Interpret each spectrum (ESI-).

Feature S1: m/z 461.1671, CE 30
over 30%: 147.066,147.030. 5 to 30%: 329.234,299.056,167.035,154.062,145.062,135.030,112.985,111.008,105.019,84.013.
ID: [M+HCOO]- of C19H28O10; a weak lead is CCC(C)(O)C(O)C(=O)OCc1ccc(OC2OC(CO)C(O)C(O)C2O)cc1 or something close to it. (p = 0.50) The spectrum may be mixed. RT 0.8 min.
Candidates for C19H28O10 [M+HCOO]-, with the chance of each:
CCC(C)(O)C(O)C(=O)OCc1ccc(OC2OC(CO)C(O)C(O)C2O)cc1, p=0.18
not listed, p=0.82
Assigned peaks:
105.019 C3H5O4-
111.008 C5H3O3-
135.030 C4H7O5-
147.030 C5H7O5-
147.066 C6H11O4-
167.035 C8H7O4-

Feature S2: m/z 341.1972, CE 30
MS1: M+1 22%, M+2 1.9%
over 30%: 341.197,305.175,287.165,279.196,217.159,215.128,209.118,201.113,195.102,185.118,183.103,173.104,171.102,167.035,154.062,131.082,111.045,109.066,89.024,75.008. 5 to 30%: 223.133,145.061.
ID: Ion formula probably C18H29O6-. (p = 0.72). RT 0.8 min.
Assigned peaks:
75.008 C2H3O3-
89.024 C3H5O3-
109.066 C7H9O-
111.045 C6H7O2-
167.035 C8H7O4-
171.102 C9H15O3-
183.103 C10H15O3-
185.118 C10H17O3-
195.102 C11H15O3-
201.113 C10H17O4-
209.118 C12H17O3-
215.128 C11H19O4-
217.159 C15H21O-
223.133 C13H19O3-
279.196 C17H27O3- (loss of CH2O3)
287.165 C18H23O3- (loss of 3 H2O)
305.175 C18H25O4- (loss of 2 H2O)
341.197 C18H29O6- (precursor)

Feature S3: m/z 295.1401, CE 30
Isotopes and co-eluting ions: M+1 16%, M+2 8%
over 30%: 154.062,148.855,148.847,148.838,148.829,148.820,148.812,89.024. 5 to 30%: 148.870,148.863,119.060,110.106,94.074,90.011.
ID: Unknown. RT 0.8 min.

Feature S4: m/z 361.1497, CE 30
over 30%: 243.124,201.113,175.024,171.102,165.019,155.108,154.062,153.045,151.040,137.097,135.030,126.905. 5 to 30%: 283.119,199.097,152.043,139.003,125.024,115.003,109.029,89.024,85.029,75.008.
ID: Ion formula probably C16H25O9-. Another ion of the same compound would help confirm this. (p = 0.73) The spectrum may be mixed. RT 0.8 min.
Assigned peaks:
75.008 C2H3O3-
85.029 C4H5O2-
89.024 C3H5O3-
109.029 C6H5O2-
115.003 C4H3O4-
125.024 C6H5O3-
135.030 C4H7O5-
137.097 C9H13O-
151.040 C8H7O3-
155.108 C9H15O2-
165.019 C8H5O4-
171.102 C9H15O3-
175.024 C6H7O6-
199.097 C10H15O4-
201.113 C10H17O4-
243.124 C12H19O5-
283.119 C14H19O6- (loss of C2H6O3)

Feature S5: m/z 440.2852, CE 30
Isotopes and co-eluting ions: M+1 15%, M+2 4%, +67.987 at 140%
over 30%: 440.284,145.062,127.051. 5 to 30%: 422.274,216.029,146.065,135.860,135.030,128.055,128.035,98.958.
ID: C23H39N2O6-; most likely C23H40N2O6 as [M-H]-. No structure assigned. Likely class: Carboxylic acids and derivatives. What was isolated is the M+1 isotope of that ion. (p = 0.91). RT 0.8 min.

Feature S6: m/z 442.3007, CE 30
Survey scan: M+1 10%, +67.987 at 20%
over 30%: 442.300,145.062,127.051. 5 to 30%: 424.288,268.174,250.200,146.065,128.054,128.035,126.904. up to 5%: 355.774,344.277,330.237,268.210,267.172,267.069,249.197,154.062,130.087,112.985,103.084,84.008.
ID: C23H41N2O6-; most likely C23H42N2O6 as [M-H]-. No structure assigned. Likely class: Carboxylic acids and derivatives. What was isolated is the M+1 isotope of that ion. (p = 0.93). RT 0.9 min.

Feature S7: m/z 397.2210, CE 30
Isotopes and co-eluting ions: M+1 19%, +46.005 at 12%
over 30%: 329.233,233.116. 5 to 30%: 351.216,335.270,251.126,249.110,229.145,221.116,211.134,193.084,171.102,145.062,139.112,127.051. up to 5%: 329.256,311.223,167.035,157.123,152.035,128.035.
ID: Ion formula probably C21H33O7-. RT 0.9 min.

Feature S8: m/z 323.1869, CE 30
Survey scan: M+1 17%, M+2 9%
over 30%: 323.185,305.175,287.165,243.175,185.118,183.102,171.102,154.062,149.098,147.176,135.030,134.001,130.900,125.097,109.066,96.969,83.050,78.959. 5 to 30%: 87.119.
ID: Ion formula probably C18H27O5-. (p = 0.79). RT 0.9 min.
Assigned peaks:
83.050 C5H7O-
109.066 C7H9O-
125.097 C8H13O-
135.030 C4H7O5-
149.098 C10H13O-
171.102 C9H15O3-
183.102 C10H15O3-
185.118 C10H17O3-
243.175 C17H23O- (loss of CH4O4)
287.165 C18H23O3- (loss of 2 H2O)
305.175 C18H25O4- (loss of H2O)
323.185 C18H27O5- (precursor)

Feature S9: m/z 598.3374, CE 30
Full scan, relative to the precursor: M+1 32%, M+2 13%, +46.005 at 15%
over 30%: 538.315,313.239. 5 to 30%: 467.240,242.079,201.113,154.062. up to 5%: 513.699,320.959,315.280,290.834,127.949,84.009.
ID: Neutral losses: C2H4O2 to 538.315. RT 0.9 min.

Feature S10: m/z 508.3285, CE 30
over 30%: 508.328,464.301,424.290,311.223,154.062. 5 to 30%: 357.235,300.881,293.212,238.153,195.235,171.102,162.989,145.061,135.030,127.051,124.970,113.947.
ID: Unassigned. The spectrum may be mixed. RT 0.9 min.

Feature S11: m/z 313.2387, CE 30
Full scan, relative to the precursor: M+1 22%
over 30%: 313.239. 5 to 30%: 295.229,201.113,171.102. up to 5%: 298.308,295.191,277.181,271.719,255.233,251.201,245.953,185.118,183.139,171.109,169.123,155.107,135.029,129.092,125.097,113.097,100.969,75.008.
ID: Composition C18H33O4-; not identified further. Likely class: Fatty Acyls. This scan alone may not settle the call. (p = 0.98). RT 0.9 min.
Assigned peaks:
75.008 C2H3O3-
113.097 C7H13O-
125.097 C8H13O-
129.092 C7H13O2-
155.107 C9H15O2-
169.123 C10H17O2-
171.102 C9H15O3-
183.139 C11H19O2-
185.118 C10H17O3-
201.113 C10H17O4-
251.201 C16H27O2- (loss of C2H6O2)
255.233 C16H31O2- (loss of C2H2O2)
313.239 C18H33O4- (precursor)

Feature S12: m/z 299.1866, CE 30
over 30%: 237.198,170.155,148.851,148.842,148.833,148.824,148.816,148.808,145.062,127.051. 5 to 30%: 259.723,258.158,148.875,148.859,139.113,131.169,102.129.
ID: Composition C16H27O5-; not identified further. This scan alone may not settle the call. Some main peaks are unassigned, so the spectrum may be mixed. The spectrum may be mixed. RT 0.9 min.

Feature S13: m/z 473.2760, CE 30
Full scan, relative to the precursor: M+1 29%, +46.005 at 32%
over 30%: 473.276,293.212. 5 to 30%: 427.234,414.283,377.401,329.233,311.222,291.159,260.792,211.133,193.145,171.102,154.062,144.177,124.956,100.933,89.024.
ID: Ion formula probably C24H41O9-. (p = 0.71). RT 1.0 min.
Assigned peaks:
89.024 C3H5O3-
171.102 C9H15O3-
193.145 C9H21O4-
211.133 C12H19O3-
293.212 C18H29O3-
311.222 C18H31O4-
329.233 C18H33O5-
427.234 C22H35O8- (loss of C2H6O)
473.276 C24H41O9- (precursor)

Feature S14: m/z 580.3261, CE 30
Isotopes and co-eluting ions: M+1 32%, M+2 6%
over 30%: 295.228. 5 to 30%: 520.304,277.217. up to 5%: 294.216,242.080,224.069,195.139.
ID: A weak lead: LPC 18:2;O, C26H50NO8P, [M+HCOO]-. (p = 0.95). RT 1.0 min.
Assigned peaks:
277.217 C18H29O2-
295.228 C18H31O3-
520.304 C25H47NO8P- (loss of C2H4O2)

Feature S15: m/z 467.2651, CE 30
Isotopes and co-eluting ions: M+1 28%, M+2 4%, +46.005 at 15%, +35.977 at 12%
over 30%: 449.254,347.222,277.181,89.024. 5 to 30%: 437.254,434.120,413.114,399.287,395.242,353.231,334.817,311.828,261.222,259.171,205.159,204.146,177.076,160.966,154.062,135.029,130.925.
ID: Ion formula probably C25H39O8-. (p = 0.68). RT 1.1 min.
Assigned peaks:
89.024 C3H5O3-
135.029 C4H7O5-
177.076 C7H13O5-
205.159 C14H21O-
259.171 C17H23O2-
261.222 C18H29O-
277.181 C17H25O3-
347.222 C21H31O4-
395.242 C22H35O6- (loss of C3H4O2)
437.254 C24H37O7- (loss of CH2O)
449.254 C25H37O7- (loss of H2O)

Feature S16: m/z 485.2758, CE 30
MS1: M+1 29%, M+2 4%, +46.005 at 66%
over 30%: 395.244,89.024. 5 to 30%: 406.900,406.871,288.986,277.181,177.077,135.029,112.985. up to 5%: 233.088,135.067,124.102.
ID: Ion formula probably C25H41O9-. Another ion of the same compound would help confirm this. (p = 0.58). RT 1.1 min.
Assigned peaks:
89.024 C3H5O3-
135.029 C4H7O5-
135.067 C5H11O4-
177.077 C7H13O5-
277.181 C17H25O3-
395.244 C22H35O6- (loss of C3H6O3)

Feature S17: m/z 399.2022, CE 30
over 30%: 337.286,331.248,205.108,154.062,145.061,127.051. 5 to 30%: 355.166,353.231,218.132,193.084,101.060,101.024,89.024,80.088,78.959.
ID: Ion formula probably C20H31O8-. This scan alone may not settle the call. Some main peaks are unassigned, so the spectrum may be mixed. The spectrum may be mixed. RT 1.1 min.

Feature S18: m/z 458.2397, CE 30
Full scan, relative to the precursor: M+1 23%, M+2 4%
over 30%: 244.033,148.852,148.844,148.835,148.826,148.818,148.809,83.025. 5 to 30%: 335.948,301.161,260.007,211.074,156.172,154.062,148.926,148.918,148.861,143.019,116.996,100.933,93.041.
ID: Unknown. RT 1.1 min.

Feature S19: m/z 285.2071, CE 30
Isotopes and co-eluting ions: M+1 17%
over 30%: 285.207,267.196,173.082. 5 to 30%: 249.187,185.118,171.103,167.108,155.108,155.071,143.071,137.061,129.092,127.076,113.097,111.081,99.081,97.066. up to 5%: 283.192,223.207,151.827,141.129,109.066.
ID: C16H29O4-; most likely C16H30O4 as [M-H]-. No structure assigned. Likely class: Fatty Acyls. (p = 0.99). RT 1.1 min.
Assigned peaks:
97.066 C6H9O-
99.081 C6H11O-
109.066 C7H9O-
111.081 C7H11O-
113.097 C7H13O-
127.076 C7H11O2-
129.092 C7H13O2-
137.061 C8H9O2-
141.129 C9H17O-
143.071 C7H11O3-
155.071 C8H11O3-
155.108 C9H15O2-
167.108 C10H15O2-
171.103 C9H15O3-
173.082 C8H13O4-
185.118 C10H17O3-
223.207 C15H27O- (loss of CH2O3)
249.187 C16H25O2- (loss of 2 H2O)
267.196 C16H27O3- (loss of H2O)
285.207 C16H29O4- (precursor)

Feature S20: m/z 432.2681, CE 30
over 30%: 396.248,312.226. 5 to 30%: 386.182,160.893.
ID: Ion formula probably C22H39O8-. What was isolated is the M+1 isotope of that ion. The spectrum may be mixed. RT 1.2 min.

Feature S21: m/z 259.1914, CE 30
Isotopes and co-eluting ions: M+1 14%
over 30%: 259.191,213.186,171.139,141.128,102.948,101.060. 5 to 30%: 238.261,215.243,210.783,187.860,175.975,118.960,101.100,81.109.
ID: Ion formula probably C14H27O4-. This scan alone may not settle the call. (p = 0.74). RT 1.2 min.
Assigned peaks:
101.060 C5H9O2-
141.128 C9H17O-
171.139 C10H19O2- (loss of C4H8O2)
213.186 C13H25O2- (loss of CH2O2)
259.191 C14H27O4- (precursor)

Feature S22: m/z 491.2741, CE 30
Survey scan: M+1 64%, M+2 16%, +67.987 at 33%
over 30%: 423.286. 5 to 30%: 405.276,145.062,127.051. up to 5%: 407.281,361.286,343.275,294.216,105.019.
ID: Not annotated. RT 1.3 min.

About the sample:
Source: Helicoverpa armigera
Mass spectrometer: Thermo Fusion Tribrid Orbitrap
Method: negative mode
Medium: artificial diet
Material: whole larvae
Time: early response (0.5-6 h)
Treatment: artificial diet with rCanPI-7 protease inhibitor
Run details: sample source: Early
Dataset: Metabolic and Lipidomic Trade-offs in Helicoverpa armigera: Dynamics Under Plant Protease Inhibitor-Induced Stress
